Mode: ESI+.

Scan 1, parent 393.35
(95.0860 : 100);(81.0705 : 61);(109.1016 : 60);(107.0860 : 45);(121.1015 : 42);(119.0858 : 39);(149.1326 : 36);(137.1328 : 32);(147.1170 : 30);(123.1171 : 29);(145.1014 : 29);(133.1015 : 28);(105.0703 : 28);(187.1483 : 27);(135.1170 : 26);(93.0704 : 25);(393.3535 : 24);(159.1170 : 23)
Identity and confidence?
By mass alone: 159.1170 C12H15+, 149.1326 C11H17+, 145.1014 C11H13+, 137.1328 C10H17+, 123.1171 C9H15+, 119.0858 C9H11+, 109.1016 C8H13+, 107.0860 C8H11+, 105.0703 C8H9+, 95.0860 C7H11+, 93.0704 C7H9+, 81.0705 C6H9+. Formula: undetermined. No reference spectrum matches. Observed at 421 s.

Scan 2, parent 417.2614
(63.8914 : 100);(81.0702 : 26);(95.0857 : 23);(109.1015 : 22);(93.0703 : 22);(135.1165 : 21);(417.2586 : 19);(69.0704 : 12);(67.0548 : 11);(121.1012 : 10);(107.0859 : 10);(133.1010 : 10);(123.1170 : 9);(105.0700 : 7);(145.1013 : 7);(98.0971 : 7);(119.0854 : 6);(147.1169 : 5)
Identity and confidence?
By mass alone: 145.1013 C11H13+, 123.1170 C9H15+, 119.0854 C9H11+, 109.1015 C8H13+, 107.0859 C8H11+, 105.0700 C8H9+, 98.0971 C6H12N+, 95.0857 C7H11+, 93.0703 C7H9+, 81.0702 C6H9+, 69.0704 C5H9+, 67.0548 C5H7+. Formula: undetermined. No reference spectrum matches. Observed at 425 s.

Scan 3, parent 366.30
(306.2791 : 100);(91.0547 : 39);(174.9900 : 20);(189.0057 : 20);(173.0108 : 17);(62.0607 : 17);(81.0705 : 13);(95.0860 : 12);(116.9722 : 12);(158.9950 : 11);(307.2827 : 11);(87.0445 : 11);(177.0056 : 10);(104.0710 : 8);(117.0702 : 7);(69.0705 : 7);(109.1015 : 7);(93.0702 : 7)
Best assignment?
By mass alone: 117.0702 C9H9+, 109.1015 C8H13+, 104.0710 C4H10NO2+, 95.0860 C7H11+, 93.0702 C7H9+, 91.0547 C7H7+, 87.0445 C4H7O2+, 81.0705 C6H9+, 69.0705 C5H9+, 62.0607 C2H8NO+. Often a marker: 91.0547 (benzyl or tropylium); isomers are possible. Formula: undetermined. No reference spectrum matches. Observed at 423 s.

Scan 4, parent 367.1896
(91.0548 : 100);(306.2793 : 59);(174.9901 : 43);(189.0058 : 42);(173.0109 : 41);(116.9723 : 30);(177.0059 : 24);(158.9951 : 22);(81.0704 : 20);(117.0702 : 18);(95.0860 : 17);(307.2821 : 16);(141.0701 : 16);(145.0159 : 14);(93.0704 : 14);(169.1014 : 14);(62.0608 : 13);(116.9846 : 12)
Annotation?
By mass alone: 169.1014 C13H13+, 141.0701 C11H9+, 117.0702 C9H9+, 95.0860 C7H11+, 93.0704 C7H9+, 91.0548 C7H7+, 81.0704 C6H9+, 62.0608 C2H8NO+. Often a marker: 91.0548 (benzyl or tropylium); isomers are possible. Formula: undetermined. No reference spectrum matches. Observed at 423 s.

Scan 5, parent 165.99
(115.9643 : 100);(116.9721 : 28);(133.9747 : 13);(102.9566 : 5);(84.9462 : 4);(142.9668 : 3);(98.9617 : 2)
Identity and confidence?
Reads as inorganic or metal-containing ion. Estimated probability 0.80. Observed at 426 s.

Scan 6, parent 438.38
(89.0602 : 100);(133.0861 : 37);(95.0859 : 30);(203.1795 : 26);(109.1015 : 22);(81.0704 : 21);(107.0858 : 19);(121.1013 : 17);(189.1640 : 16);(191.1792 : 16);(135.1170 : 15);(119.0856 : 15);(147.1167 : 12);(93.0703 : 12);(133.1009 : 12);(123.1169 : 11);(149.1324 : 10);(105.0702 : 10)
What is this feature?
By mass alone: 149.1324 C11H17+, 123.1169 C9H15+, 119.0856 C9H11+, 109.1015 C8H13+, 107.0858 C8H11+, 105.0702 C8H9+, 95.0859 C7H11+, 93.0703 C7H9+, 89.0602 C4H9O2+, 81.0704 C6H9+. Often a marker: 89.0602 (polyethylene glycol unit); isomers are possible. Formula: undetermined. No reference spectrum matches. Observed at 423 s.

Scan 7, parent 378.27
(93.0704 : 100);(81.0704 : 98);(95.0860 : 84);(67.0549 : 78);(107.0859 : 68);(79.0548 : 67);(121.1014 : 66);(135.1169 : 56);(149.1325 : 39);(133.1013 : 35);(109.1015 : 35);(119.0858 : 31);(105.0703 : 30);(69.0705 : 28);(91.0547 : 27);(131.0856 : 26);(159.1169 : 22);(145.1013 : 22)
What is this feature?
Best ion formula, uncertain: C23H37O4+. What was isolated is the M+1 isotope of that ion. Estimated probability 0.72. Observed at 425 s.

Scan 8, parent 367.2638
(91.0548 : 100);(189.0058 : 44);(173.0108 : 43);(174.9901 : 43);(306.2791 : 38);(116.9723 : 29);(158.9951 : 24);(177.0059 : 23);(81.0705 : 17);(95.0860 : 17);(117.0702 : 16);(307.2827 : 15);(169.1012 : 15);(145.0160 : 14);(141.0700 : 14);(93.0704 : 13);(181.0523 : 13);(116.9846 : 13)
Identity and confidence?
By mass alone: 169.1012 C13H13+, 141.0700 C11H9+, 117.0702 C9H9+, 95.0860 C7H11+, 93.0704 C7H9+, 91.0548 C7H7+, 81.0705 C6H9+. Often a marker: 91.0548 (benzyl or tropylium); isomers are possible. Formula: undetermined. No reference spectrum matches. Observed at 423 s.

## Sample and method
Organism: Euphorbiaceae
Instrument: Q-Exactive Plus
Preparation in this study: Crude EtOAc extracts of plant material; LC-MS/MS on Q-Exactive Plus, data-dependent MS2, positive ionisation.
Material: plant crude extract
Setting: New Caledonia
Method: Q-Exactive Plus, ddMS2, positive mode
Extract: ethyl acetate
Title: New Caledonian Euphorbiaceae part2
